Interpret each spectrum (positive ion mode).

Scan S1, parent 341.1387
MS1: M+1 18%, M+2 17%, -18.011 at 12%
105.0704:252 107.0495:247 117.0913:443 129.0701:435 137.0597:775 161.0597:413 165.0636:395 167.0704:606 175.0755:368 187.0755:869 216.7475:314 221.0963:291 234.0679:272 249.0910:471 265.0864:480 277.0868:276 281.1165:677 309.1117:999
Fragments with one fitting formula: 129.0701 C10H9+, 117.0913 C6H13O2+, 107.0495 C7H7O+, 105.0704 C8H9+. Eluted at 5.4 min. CE 40.

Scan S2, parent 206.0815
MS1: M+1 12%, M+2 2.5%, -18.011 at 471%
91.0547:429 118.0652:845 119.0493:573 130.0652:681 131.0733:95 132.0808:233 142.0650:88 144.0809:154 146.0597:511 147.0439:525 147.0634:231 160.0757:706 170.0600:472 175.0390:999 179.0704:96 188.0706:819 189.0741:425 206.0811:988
[M+H]+ of C11H11NO3; best candidate, uncertain: Indolelactic acid, O=C(O)C(O)Cc1c[nH]c2ccccc12. Eluted at 5.4 min. CE 40.
Peak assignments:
- 206.0811: precursor
- 188.0706: C11H10NO2+
- 179.0704: C10H11O3+
- 175.0390: C10H7O3+
- 170.0600: C11H8NO+
- 160.0757: C10H10NO+
- 147.0439: C9H7O2+
- 146.0597: C9H8NO+
- 144.0809: C10H10N+
- 142.0650: C10H8N+
- 132.0808: C9H10N+
- 130.0652: C9H8N+
- 119.0493: C8H7O+
- 118.0652: C8H8N+
- 91.0547: C7H7+
Candidates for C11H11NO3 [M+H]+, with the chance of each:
- Indolelactic acid, O=C(O)C(O)Cc1c[nH]c2ccccc12 0.58
- none of these 0.42

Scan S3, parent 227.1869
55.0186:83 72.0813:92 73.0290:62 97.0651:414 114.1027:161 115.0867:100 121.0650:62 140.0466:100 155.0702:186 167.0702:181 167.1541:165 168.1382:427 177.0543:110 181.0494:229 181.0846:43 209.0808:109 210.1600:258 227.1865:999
Ion C11H23N4O+, likely [M+H]+ of C11H22N4O; structure open. The spectrum may be mixed. Eluted at 5.4 min. CE 40.
Peak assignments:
- 227.1865: precursor
- 210.1600: C11H20N3O+
- 168.1382: C10H18NO+
- 167.1541: C10H19N2+
- 121.0650: C8H9O+
- 115.0867: C5H11N2O+
- 114.1027: C5H12N3+
- 97.0651: C6H9O+
- 72.0813: C4H10N+
- 55.0186: C3H3O+

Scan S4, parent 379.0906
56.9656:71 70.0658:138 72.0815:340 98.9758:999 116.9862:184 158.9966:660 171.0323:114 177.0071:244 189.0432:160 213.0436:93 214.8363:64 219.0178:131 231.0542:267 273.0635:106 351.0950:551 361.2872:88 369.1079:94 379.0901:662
Fragments with one fitting formula: 72.0815 C4H10N+, 70.0658 C4H8N+. The spectrum may be mixed. Eluted at 5.5 min. CE 40.

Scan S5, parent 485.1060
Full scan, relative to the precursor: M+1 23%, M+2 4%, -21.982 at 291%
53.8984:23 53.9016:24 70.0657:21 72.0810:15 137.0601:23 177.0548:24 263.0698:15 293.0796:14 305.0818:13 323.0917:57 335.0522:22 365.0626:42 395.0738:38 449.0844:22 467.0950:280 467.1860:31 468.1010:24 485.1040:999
Ion C22H22NaO11+, likely [M+Na]+ of C22H22O11; structure open. Eluted at 5.5 min. CE 40.
Peak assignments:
- 485.1040: precursor
- 467.0950: C22H20NaO10+
- 395.0738: C19H16NaO8+
- 365.0626: C18H14NaO7+
- 335.0522: C17H12NaO6+
- 323.0917: C19H15O5+
- 305.0818: C19H13O4+
- 293.0796: C16H14NaO4+
- 177.0548: C10H9O3+
- 137.0601: C8H9O2+

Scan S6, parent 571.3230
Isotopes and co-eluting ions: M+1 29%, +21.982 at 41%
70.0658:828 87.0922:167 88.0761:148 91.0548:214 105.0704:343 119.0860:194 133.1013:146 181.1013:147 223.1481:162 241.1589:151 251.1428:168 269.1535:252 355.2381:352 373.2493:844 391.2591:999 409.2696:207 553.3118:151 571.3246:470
Losses from the precursor: C6H10O5 to 409.2696, C6H12O6 to 391.2591. Fragments with one fitting formula: 133.1013 C10H13+, 119.0860 C9H11+, 105.0704 C8H9+, 91.0548 C7H7+, 88.0761 C4H10NO+, 87.0922 C4H11N2+, 70.0658 C4H8N+. Eluted at 5.5 min. CE 40.

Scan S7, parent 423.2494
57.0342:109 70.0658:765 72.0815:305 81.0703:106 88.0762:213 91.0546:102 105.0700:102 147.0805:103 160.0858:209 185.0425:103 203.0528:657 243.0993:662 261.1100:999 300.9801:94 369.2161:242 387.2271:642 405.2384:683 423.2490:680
Tentative formulas, best first: C22H35N2O6+ (81% of fragment height). Top candidate: [M+H]+ of C22H34N2O6. Assuming C22H35N2O6+: fragments: 405.2384 C22H33N2O5+, 387.2271 C22H31N2O4+, 261.1100 C10H17N2O6+, 243.0993 C10H15N2O5+, 147.0805 C10H11O+, 105.0700 C8H9+, 91.0546 C7H7+, 88.0762 C4H10NO+, 81.0703 C6H9+, 72.0815 C4H10N+, 70.0658 C4H8N+, 57.0342 C3H5O+. The spectrum may be mixed. Eluted at 5.5 min. CE 40.

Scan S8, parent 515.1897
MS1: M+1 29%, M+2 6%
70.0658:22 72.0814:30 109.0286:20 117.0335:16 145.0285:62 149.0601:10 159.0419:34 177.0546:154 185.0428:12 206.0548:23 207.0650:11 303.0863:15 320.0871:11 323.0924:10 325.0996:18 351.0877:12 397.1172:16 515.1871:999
Fragments with one fitting formula: 109.0286 C6H5O2+, 72.0814 C4H10N+, 70.0658 C4H8N+. Eluted at 5.5 min. CE 40.

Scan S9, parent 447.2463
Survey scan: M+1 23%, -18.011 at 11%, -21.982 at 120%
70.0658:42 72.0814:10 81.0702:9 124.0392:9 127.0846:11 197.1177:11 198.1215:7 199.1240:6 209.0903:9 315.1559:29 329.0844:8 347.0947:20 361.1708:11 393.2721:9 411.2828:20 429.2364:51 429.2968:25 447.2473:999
Ion C22H36N2NaO6+, likely [M+Na]+ of C22H36N2O6; structure open. Eluted at 5.5 min. CE 40.
Peak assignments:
- 447.2473: precursor
- 429.2364: C22H34N2NaO5+
- 315.1559: C14H23N2O6+
- 209.0903: C8H14N2NaO3+
- 199.1240: C13H15N2+
- 197.1177: C11H17O3+
- 127.0846: C4H12N2NaO+
- 124.0392: C6H6NO2+
- 81.0702: C6H9+
- 72.0814: C4H10N+
- 70.0658: C4H8N+

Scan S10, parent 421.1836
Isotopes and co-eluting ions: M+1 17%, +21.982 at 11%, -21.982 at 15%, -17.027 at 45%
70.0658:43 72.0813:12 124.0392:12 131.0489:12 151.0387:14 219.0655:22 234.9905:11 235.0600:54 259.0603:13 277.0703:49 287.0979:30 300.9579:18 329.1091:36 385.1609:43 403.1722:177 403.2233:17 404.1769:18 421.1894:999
Fragments with one fitting formula: 72.0813 C4H10N+, 70.0658 C4H8N+. Eluted at 5.5 min. CE 40.

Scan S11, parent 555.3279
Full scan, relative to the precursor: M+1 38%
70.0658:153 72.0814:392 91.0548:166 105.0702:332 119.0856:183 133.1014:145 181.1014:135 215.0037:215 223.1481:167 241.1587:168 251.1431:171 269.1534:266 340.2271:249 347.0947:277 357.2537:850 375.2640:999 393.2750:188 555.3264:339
Tentative formulas, best first: C28H47N2O9+ (85% of fragment height). Top candidate: [M+H]+ of C28H46N2O9. Assuming C28H47N2O9+: fragment formulas: 393.2750 C22H37N2O4+, 375.2640 C22H35N2O3+, 357.2537 C22H33N2O2+, 269.1534 C18H21O2+, 251.1431 C18H19O+, 241.1587 C17H21O+, 223.1481 C17H19+, 181.1014 C14H13+, 133.1014 C10H13+, 119.0856 C9H11+, 105.0702 C8H9+, 91.0548 C7H7+, 72.0814 C4H10N+, 70.0658 C4H8N+. Losses from the precursor: C6H10O5 to 393.2750, C6H12O6 to 375.2640. Eluted at 5.5 min. CE 40.

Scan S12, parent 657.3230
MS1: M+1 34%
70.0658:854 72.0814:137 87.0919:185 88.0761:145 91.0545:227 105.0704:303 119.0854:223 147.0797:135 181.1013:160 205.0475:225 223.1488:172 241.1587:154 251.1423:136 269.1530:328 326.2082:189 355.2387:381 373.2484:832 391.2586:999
Fragments with one fitting formula: 119.0854 C9H11+, 105.0704 C8H9+, 91.0545 C7H7+, 88.0761 C4H10NO+, 87.0919 C4H11N2+, 72.0814 C4H10N+, 70.0658 C4H8N+. Eluted at 5.5 min. CE 40.

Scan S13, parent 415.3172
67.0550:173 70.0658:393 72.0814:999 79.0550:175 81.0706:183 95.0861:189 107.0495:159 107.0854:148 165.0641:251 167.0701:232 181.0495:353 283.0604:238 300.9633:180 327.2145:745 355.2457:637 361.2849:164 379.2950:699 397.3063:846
Ion formula probably C22H43N2O5+. Another ion of the same compound would help confirm this. The spectrum may be mixed. Eluted at 5.5 min. CE 40.
Peak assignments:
- 397.3063: C22H41N2O4+
- 379.2950: C22H39N2O3+
- 361.2849: C22H37N2O2+
- 181.0495: C9H9O4+
- 167.0701: C9H11O3+
- 107.0854: C8H11+
- 107.0495: C7H7O+
- 95.0861: C7H11+
- 81.0706: C6H9+
- 79.0550: C6H7+
- 72.0814: C4H10N+
- 70.0658: C4H8N+
- 67.0550: C5H7+

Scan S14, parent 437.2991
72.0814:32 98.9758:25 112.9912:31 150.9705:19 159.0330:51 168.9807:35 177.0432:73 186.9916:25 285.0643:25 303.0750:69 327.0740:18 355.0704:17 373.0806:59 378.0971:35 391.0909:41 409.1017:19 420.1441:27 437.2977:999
Fragments with one fitting formula: 72.0814 C4H10N+. The spectrum may be mixed. Eluted at 5.5 min. CE 40.

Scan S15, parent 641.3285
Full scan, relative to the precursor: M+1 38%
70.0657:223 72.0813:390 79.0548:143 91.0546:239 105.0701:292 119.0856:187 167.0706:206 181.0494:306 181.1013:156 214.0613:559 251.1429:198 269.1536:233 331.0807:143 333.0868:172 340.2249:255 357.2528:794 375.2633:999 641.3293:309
Ion formula probably C32H45N6O8+. The call may need more than this one scan. Eluted at 5.5 min. CE 40.
Peak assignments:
- 641.3293: precursor
- 340.2249: C17H30N3O4+
- 333.0868: C19H13N2O4+
- 269.1536: C18H21O2+
- 251.1429: C18H19O+
- 214.0613: C11H8N3O2+
- 181.1013: C14H13+
- 181.0494: C9H9O4+
- 167.0706: C9H11O3+
- 119.0856: C9H11+
- 105.0701: C8H9+
- 91.0546: C7H7+
- 79.0548: C6H7+
- 72.0813: C4H10N+
- 70.0657: C4H8N+

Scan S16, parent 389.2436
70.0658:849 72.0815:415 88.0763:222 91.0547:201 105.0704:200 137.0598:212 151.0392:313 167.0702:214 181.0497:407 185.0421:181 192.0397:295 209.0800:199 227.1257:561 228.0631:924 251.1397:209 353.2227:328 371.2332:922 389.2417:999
Ion formula probably C22H33N2O4+. Another ion of the same compound would help confirm this. The spectrum may be mixed. Eluted at 5.5 min. CE 40.
Peak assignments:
- 389.2417: precursor
- 371.2332: C22H31N2O3+
- 353.2227: C22H29N2O2+
- 251.1397: C13H19N2O3+
- 181.0497: C9H9O4+
- 167.0702: C9H11O3+
- 151.0392: C8H7O3+
- 137.0598: C8H9O2+
- 105.0704: C8H9+
- 91.0547: C7H7+
- 88.0763: C4H10NO+
- 72.0815: C4H10N+
- 70.0658: C4H8N+

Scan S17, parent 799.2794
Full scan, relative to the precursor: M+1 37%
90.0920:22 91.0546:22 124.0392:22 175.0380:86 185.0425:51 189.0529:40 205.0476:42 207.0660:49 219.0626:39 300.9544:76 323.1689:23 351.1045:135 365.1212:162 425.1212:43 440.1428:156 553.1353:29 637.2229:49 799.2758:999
Fragments with one fitting formula: 91.0546 C7H7+, 90.0920 C4H12NO+. Eluted at 5.5 min. CE 40.

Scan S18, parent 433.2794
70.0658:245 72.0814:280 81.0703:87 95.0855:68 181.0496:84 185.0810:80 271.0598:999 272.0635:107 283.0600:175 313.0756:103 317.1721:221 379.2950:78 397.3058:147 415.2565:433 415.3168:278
Fragments with one fitting formula: 95.0855 C7H11+, 81.0703 C6H9+, 72.0814 C4H10N+, 70.0658 C4H8N+. The spectrum may be mixed. Eluted at 5.5 min. CE 40.

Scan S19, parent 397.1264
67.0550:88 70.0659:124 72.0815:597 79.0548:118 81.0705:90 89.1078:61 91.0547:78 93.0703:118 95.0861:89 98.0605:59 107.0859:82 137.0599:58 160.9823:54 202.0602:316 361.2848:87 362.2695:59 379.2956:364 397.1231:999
Fragments with one fitting formula: 107.0859 C8H11+, 98.0605 C5H8NO+, 95.0861 C7H11+, 93.0703 C7H9+, 91.0547 C7H7+, 89.1078 C4H13N2+, 81.0705 C6H9+, 79.0548 C6H7+, 72.0815 C4H10N+, 70.0659 C4H8N+, 67.0550 C5H7+. The spectrum may be mixed. Eluted at 5.5 min. CE 40.

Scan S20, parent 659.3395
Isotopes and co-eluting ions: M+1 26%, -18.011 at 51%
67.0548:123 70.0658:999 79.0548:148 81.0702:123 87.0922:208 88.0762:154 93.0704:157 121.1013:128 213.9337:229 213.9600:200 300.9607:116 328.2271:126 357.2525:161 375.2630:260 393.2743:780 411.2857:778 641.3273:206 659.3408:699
Tentative formulas, best first: C31H51N2O13+ (91% of fragment height); C23H57N4O13P2+ (100% of fragment height). Fragments with one fitting formula: 121.1013 C9H13+, 93.0704 C7H9+, 88.0762 C4H10NO+, 87.0922 C4H11N2+, 81.0702 C6H9+, 79.0548 C6H7+, 70.0658 C4H8N+, 67.0548 C5H7+. Eluted at 5.6 min. CE 40.

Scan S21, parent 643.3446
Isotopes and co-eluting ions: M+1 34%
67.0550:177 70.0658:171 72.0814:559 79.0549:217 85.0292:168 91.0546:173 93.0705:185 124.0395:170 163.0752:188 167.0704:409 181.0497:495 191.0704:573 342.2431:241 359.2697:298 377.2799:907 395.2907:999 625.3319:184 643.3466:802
Tentative formulas, best first: C31H51N2O12+ (100% of fragment height). Fragments with one fitting formula: 124.0395 C6H6NO2+, 93.0705 C7H9+, 91.0546 C7H7+, 85.0292 C4H5O2+, 79.0549 C6H7+, 72.0814 C4H10N+, 70.0658 C4H8N+, 67.0550 C5H7+. Eluted at 5.6 min. CE 40.

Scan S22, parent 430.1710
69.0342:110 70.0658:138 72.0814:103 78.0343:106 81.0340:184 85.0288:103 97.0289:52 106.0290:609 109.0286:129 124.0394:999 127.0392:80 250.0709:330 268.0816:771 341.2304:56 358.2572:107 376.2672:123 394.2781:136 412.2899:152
Ion C19H28NO10+, likely [M+H]+ of C19H27NO10; structure open. The spectrum may be mixed. Eluted at 5.6 min. CE 40.
Peak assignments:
- 268.0816: C12H14NO6+
- 250.0709: C12H12NO5+
- 127.0392: C6H7O3+
- 124.0394: C6H6NO2+
- 109.0286: C6H5O2+
- 106.0290: C6H4NO+
- 97.0289: C5H5O2+
- 85.0288: C4H5O2+
- 81.0340: C5H5O+
- 78.0343: C5H4N+
- 72.0814: C4H10N+
- 70.0658: C4H8N+
- 69.0342: C4H5O+

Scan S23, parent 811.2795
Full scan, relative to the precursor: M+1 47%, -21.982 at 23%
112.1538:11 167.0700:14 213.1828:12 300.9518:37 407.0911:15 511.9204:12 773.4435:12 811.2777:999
Ion formula probably C39H48NaO17+. Another ion of the same compound would help confirm this. Eluted at 5.6 min. CE 40.
Peak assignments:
- 811.2777: precursor
- 300.9518: C2H5O17+
- 167.0700: C9H11O3+

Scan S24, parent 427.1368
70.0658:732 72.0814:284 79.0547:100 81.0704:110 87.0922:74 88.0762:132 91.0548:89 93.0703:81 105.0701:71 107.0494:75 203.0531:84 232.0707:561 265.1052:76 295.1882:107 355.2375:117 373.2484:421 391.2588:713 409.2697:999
Fragments with one fitting formula: 107.0494 C7H7O+, 105.0701 C8H9+, 93.0703 C7H9+, 91.0548 C7H7+, 88.0762 C4H10NO+, 87.0922 C4H11N2+, 81.0704 C6H9+, 79.0547 C6H7+, 72.0814 C4H10N+, 70.0658 C4H8N+. The spectrum may be mixed. Eluted at 5.6 min. CE 40.

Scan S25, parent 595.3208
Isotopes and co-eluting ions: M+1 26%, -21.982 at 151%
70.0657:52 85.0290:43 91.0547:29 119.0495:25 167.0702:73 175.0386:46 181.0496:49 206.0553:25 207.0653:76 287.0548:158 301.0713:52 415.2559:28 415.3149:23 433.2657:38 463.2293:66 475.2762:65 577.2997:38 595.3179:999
Fragments with one fitting formula: 91.0547 C7H7+, 85.0290 C4H5O2+, 70.0657 C4H8N+. Eluted at 5.6 min. CE 40.

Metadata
Organism: Triticum aestivum
Mass spectrometer: Thermo Q Exactive HF-X Orbitrap
Run details: strain: Zhoumai 22; method: positive polarity, C18; extract: 80% methanol; material: grain; sample source: wheat grains; chromatography: Reversed phase; Thermo Hypersil GOLD C18 (100 x 2.1mm, 1.9um)
Dataset: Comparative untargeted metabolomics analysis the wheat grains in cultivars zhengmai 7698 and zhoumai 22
